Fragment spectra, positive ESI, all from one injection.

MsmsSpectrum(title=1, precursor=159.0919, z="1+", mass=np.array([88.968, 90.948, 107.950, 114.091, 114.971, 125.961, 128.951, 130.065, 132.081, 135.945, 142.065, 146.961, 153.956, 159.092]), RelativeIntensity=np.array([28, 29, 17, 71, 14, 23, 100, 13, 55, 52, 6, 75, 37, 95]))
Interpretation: Ion formula C10H11N2+; adduct and structure open. Some main peaks are unassigned, so the spectrum may be mixed. Observed at 1.1 min.

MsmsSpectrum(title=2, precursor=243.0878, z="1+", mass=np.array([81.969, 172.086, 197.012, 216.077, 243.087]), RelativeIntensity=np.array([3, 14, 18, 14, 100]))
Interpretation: Tentative composition C12H11N4O2+. Confidence 0.80. Observed at 2.7 min.
Annotated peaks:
  172.086 C10H10N3+ loss of C2HNO2
  216.077 C11H10N3O2+ loss of HCN
  243.087 C12H11N4O2+ precursor

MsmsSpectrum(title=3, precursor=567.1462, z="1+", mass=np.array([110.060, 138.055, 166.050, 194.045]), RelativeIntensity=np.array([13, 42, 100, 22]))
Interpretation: Tentative formulas, best first: C24H27N2O14+, score 0.55. If C24H27N2O14+: fragments: 194.045 C9H8NO4+, 166.050 C8H8NO3+, 138.055 C7H8NO2+, 110.060 C6H8NO+. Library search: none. Observed at 2.7 min.

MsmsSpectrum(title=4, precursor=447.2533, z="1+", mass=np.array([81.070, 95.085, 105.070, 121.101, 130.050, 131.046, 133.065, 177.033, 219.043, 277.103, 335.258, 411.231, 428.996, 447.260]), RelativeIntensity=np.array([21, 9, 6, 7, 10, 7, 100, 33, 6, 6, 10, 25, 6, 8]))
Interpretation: Precursor loses 2 H2O to 411.231. Low-mass fragments fit 130.050 C5H8NO3+, 121.101 C9H13+, 105.070 C8H9+, 95.085 C7H11+, 81.070 C6H9+. Formula: undetermined. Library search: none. Observed at 4.5 min.

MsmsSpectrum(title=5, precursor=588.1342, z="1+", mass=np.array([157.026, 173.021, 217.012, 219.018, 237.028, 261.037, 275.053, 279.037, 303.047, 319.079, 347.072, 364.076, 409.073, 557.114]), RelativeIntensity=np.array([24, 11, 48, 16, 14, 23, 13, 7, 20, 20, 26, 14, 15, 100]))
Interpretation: Ion C22H31KNO15+, likely [M+K]+ of C22H31NO15; structure open. This ion alone may not settle the call. Confidence 0.71. Observed at 2.1 min.
Annotated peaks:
  157.026 C5H10KO3+
  173.021 C5H10KO4+
  217.012 C6H10KO6+
  261.037 C8H14KO7+
  275.053 C9H16KO7+
  303.047 C10H16KO8+
  319.079 C11H20KO8+
  409.073 C13H22KO12+
  557.114 C21H28KNO14+•

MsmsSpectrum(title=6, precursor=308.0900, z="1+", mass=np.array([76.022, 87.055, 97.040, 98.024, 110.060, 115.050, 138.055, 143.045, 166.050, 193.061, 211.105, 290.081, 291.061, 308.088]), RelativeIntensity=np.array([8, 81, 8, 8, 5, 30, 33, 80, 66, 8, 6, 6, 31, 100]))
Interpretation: Tentative formulas, best first: C10H18N3O6S+, score 0.83. If right, neutral C10H17N3O6S, [M+H]+. If C10H18N3O6S+: main product ions: 290.081 C10H16N3O5S+, 193.061 C9H9N2O3+, 166.050 C8H8NO3+, 143.045 C5H7N2O3+, 138.055 C7H8NO2+, 115.050 C4H7N2O2+, 110.060 C6H8NO+, 98.024 C4H4NO2+, 97.040 C4H5N2O+, 87.055 C3H7N2O+, 76.022 C2H6NS+. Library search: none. Observed at 0.5 min.

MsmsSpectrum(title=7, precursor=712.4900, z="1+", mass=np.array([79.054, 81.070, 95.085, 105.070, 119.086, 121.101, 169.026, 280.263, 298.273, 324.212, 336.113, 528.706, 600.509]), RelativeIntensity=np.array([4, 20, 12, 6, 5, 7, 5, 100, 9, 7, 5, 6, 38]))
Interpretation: Tentative composition C39H71NO8P+. Class: Glycerophospholipids. Confidence 0.67. Observed at 4.8 min.
Annotated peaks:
  79.054 C6H7+
  81.070 C6H9+
  95.085 C7H11+
  105.070 C8H9+
  119.086 C9H11+
  121.101 C9H13+
  169.026 C4H10O5P+
  280.263 C18H34NO+
  298.273 C18H36NO2+
Ranked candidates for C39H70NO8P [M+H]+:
  CCC=CCC=CCC=CCCCCCCCC(=O)OCC(O)COP(=O)(O)OCCNC(=O)CCCCCCCC=CCCCCCC (0.34)
  not listed (0.66)

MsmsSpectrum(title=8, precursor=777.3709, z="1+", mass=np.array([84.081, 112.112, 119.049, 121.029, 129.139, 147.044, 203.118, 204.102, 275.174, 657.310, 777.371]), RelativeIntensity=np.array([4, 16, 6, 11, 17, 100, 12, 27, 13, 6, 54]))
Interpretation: Low-mass fragments fit 129.139 C7H17N2+, 112.112 C7H14N+. Formula: undetermined. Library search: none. Observed at 2.3 min.

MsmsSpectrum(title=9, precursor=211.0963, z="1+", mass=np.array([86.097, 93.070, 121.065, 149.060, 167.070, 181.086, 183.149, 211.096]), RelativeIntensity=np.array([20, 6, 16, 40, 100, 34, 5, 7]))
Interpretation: Precursor loses CH2O to 181.086. Low-mass fragments fit 121.065 C8H9O+, 93.070 C7H9+. Formula: undetermined. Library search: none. Observed at 0.5 min.

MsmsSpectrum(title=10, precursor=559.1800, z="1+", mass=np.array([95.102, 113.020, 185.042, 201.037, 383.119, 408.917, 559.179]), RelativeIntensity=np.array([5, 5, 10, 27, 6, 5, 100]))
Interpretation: Tentative composition C26H32NaO12+. Confidence 0.74. Observed at 2.6 min.
Annotated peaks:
  113.020 C3H6NaO3+
  185.042 C6H10NaO5+
  201.037 C6H10NaO6+
  383.119 C14H23O12+
  559.179 C26H32NaO12+ precursor

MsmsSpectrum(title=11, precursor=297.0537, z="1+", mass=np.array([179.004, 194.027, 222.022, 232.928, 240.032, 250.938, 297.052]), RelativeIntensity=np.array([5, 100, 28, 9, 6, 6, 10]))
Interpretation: Tentative composition C12H13N2O5S+. Confidence 0.68. Observed at 3.4 min.
Annotated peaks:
  194.027 C9H8NO2S+
  222.022 C10H8NO3S+ loss of C2H5NO2
  240.032 C10H10NO4S+ loss of C2H3NO
  297.052 C12H13N2O5S+ precursor

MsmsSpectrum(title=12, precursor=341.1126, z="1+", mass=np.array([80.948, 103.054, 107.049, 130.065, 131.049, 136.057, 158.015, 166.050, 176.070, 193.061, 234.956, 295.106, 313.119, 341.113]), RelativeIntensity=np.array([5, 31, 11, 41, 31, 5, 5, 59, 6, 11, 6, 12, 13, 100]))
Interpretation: Tentative composition C18H17N2O5+. Confidence 0.66. Observed at 3.1 min.
Annotated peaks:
  103.054 C8H7+
  107.049 C7H7O+
  130.065 C9H8N+
  131.049 C9H7O+
  166.050 C8H8NO3+
  176.070 C10H10NO2+
  193.061 C9H9N2O3+
  313.119 C17H17N2O4+ loss of CO
  341.113 C18H17N2O5+ precursor

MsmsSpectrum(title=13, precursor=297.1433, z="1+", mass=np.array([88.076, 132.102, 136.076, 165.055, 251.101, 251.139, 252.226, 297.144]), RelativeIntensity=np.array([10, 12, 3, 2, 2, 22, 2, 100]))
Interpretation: Tentative formulas, best first: C14H21N2O5+, score 0.68. If right, neutral C14H20N2O5, [M+H]+. If C14H21N2O5+: fragment formulas: 251.139 C13H19N2O3+, 165.055 C9H9O3+, 136.076 C8H10NO+, 132.102 C6H14NO2+, 88.076 C4H10NO+. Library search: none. Observed at 0.5 min.

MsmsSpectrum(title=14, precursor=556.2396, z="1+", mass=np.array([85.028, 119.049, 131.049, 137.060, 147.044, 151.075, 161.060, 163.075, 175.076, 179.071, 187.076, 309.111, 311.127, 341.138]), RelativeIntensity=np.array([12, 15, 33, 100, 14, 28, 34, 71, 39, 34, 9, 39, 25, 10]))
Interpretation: Tentatively COc1cc(C(OC2OC(CO)C(O)C(O)C2O)C(CO)Oc2ccc(C=CCO)cc2OC)ccc1O or a related isomer (C26H34O12, [M+NH4]+). Confidence 0.53. Observed at 2.2 min.
Annotated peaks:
  85.028 C4H5O2+
  119.049 C8H7O+
  131.049 C9H7O+
  137.060 C8H9O2+
  147.044 C9H7O2+
  151.075 C9H11O2+
  161.060 C10H9O2+
  163.075 C10H11O2+
  175.076 C11H11O2+
  179.071 C10H11O3+
  187.076 C12H11O2+
Ranked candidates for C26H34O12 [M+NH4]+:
  Citrusin A, COc1cc(C=CCO)ccc1OC(CO)C(O)c1ccc(OC2OC(CO)C(O)C(O)C2O)c(OC)c1 (0.30)
  COc1ccc(C(OC2OC(CO)C(O)C(O)C2O)C(CO)Oc2ccc(C=CCO)cc2OC)cc1O (0.13)
  COc1cc(C(OC2OC(CO)C(O)C(O)C2O)C(CO)Oc2ccc(C=CCO)cc2OC)ccc1O (0.11)
  COc1cc(C(O)C(CO)Oc2ccc(C=CCOC3OC(CO)C(O)C(O)C3O)cc2OC)ccc1O (0.07)
  COc1cc(C(O)C(COC2OC(CO)C(O)C(O)C2O)Oc2ccc(C=CCO)cc2OC)ccc1O (0.07)
  not listed (0.32)

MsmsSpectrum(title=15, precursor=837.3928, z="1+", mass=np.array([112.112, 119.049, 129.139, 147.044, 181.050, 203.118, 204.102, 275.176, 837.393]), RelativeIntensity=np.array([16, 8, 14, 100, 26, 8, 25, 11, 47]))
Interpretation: Low-mass fragments fit 129.139 C7H17N2+, 112.112 C7H14N+. Formula: undetermined. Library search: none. Observed at 2.3 min.

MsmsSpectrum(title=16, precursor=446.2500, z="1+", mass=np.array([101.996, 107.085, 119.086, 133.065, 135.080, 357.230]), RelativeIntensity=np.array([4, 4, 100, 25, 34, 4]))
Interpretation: Low-mass fragments fit 135.080 C9H11O+, 119.086 C9H11+. Formula: undetermined. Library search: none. Observed at 4.9 min.

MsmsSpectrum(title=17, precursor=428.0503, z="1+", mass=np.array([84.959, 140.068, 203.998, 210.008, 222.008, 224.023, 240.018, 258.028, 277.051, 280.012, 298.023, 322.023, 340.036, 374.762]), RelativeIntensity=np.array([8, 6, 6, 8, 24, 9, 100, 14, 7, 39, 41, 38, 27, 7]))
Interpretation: Tentative formulas, best first: C19H16ClNNaO7+, score 0.20. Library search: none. Observed at 1.7 min.

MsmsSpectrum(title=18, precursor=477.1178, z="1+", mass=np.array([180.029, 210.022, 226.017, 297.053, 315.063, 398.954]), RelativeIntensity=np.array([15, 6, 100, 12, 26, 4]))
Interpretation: Ion C18H25N2O11S+, likely [M+H]+ of C18H24N2O11S; structure open. Confidence 0.73. Observed at 1.6 min.
Annotated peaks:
  180.029 C8H6NO4+
  210.022 C9H8NO3S+
  226.017 C9H8NO4S+
  297.053 C12H13N2O5S+

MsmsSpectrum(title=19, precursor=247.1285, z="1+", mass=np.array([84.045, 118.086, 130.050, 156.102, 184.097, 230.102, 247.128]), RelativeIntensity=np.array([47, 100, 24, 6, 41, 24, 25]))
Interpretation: Likely gamma-glutamylvaline, CC(C)C(NC(=O)CCC(N)C(=O)O)C(=O)O (C10H18N2O5, [M+H]+). Class: Carboxylic acids and derivatives. Confidence 0.72. Observed at 0.5 min.
Annotated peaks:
  84.045 C4H6NO+
  118.086 C5H12NO2+ (piece *NC(C(=O)O)C(C)C)
  130.050 C5H8NO3+ (piece *C(=O)CCC(N)C(=O)O)
  156.102 C8H14NO2+ loss of C2H5NO3
  184.097 C9H14NO3+ loss of CH5NO2
  230.102 C10H16NO5+ loss of NH3
  247.128 C10H19N2O5+ precursor
Ranked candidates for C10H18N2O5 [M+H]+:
  gamma-glutamylvaline, CC(C)C(NC(=O)CCC(N)C(=O)O)C(=O)O (0.72)
  2-amino-5-[[(1S)-1-carboxybutyl]amino]-5-oxopentanoic acid, CCCC(NC(=O)CCC(N)C(=O)O)C(=O)O (0.08)
  not listed (0.20)

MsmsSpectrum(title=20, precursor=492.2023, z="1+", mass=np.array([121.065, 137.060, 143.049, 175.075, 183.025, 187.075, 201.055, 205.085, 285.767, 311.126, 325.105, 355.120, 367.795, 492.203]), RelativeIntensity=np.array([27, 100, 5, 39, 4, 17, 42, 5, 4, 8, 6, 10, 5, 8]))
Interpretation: Tentative composition C28H30NO7+. Confidence 0.83. Observed at 3.0 min.
Annotated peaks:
  121.065 C8H9O+
  137.060 C8H9O2+
  143.049 C10H7O+
  175.075 C11H11O2+
  187.075 C12H11O2+
  201.055 C12H9O3+
  205.085 C12H13O3+
  492.203 C28H30NO7+ precursor

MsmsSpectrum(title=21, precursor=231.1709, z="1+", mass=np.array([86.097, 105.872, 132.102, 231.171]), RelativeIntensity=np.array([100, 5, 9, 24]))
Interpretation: Tentative composition C11H23N2O3+. Class: Carboxylic acids and derivatives. Confidence 0.77. Observed at 0.9 min.
Annotated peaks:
  86.097 C5H12N+
  132.102 C6H14NO2+ loss of C5H9NO
  231.171 C11H23N2O3+ precursor
Ranked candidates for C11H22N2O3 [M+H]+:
  2-(3-isobutylureido)-3-methylpentanoic acid, CCC(C)C(NC(=O)NCC(C)C)C(=O)O (0.10)
  2-(butylcarbamoylamino)-4-methylpentanoic acid, CCCCNC(=O)NC(CC(C)C)C(=O)O (0.04)
  not listed (0.86)

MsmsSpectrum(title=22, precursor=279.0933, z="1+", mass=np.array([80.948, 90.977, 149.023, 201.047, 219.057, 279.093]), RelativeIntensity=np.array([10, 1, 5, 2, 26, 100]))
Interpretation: Ion formula C18H16OP+; adduct and structure open. Observed at 4.1 min.

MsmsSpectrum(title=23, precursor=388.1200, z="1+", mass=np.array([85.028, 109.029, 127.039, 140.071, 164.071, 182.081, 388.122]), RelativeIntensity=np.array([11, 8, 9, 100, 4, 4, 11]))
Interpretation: Low-mass fragments fit 140.071 C7H10NO2+, 127.039 C6H7O3+, 109.029 C6H5O2+, 85.028 C4H5O2+. Tentative formulas, best first: C20H19FNO6+, score 0.15; C14H23NNaO10+, score 0.14. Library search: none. Observed at 0.8 min.

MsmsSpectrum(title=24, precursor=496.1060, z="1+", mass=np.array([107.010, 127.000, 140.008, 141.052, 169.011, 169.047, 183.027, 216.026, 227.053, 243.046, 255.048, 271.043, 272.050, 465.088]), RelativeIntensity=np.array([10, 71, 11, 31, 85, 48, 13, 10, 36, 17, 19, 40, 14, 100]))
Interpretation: Ion C19H23NNaO13+, likely [M+Na]+ of C19H23NO13; structure open. This ion alone may not settle the call. Confidence 0.85. Observed at 2.6 min.
Annotated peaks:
  107.010 C4H4NaO2+
  127.000 C3H4NaO4+
  141.052 C5H10NaO3+
  169.011 C5H6NaO5+
  169.047 C6H10NaO4+
  183.027 C6H8NaO5+
  216.026 C9H7NNaO4+
  227.053 C8H12NaO6+
  255.048 C9H12NaO7+
  271.043 C9H12NaO8+
  465.088 C18H20NNaO12+•

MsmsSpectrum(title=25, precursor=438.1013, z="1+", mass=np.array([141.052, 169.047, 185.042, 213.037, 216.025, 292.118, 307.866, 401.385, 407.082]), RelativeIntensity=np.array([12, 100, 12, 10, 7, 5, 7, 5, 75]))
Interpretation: Ion C17H21NNaO11+, likely [M+Na]+ of C17H21NO11; structure open. This ion alone may not settle the call. Confidence 0.82. Observed at 2.8 min.
Annotated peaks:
  141.052 C5H10NaO3+
  169.047 C6H10NaO4+
  185.042 C6H10NaO5+
  213.037 C7H10NaO6+
  292.118 C15H18NO5+
  407.082 C16H18NNaO10+•

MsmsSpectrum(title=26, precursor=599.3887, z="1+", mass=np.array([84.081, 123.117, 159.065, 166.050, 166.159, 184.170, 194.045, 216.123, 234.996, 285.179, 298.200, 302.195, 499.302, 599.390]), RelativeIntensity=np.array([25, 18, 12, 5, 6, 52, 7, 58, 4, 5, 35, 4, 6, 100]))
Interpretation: Low-mass fragments fit 166.159 C11H20N+, 159.065 C7H11O4+, 123.117 C9H15+, 84.081 C5H10N+. Formula: undetermined. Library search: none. Observed at 2.0 min.

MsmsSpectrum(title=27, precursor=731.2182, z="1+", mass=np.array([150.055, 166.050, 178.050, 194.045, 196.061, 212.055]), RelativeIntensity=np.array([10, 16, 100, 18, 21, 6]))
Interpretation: Tentative formulas, best first: C48H31N2O6+, score 0.29. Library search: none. Observed at 2.0 min.

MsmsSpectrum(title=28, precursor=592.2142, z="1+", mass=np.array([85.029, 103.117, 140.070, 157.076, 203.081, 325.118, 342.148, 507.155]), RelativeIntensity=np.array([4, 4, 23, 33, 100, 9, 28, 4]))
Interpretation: Low-mass fragments fit 157.076 C10H9N2+. Tentative formulas, best first: C27H34N3O12+, score 0.28. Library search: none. Observed at 2.3 min.

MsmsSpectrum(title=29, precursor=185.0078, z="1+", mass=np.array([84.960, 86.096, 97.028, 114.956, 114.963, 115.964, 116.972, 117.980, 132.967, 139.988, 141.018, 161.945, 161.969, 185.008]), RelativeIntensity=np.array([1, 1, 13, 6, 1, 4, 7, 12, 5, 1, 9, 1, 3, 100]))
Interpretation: Likely Chelidonic acid, O=C(O)c1cc(=O)cc(C(=O)O)o1 (C7H4O6, [M+H]+). Observed at 0.5 min.

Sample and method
Species: Zea mays, Bacillus subtilis
Mass spectrometer: Q-Exactive
Preparation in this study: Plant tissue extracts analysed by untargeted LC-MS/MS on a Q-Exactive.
Time: time point T2
Material: root
Study: Corn Time Laps II
Tags: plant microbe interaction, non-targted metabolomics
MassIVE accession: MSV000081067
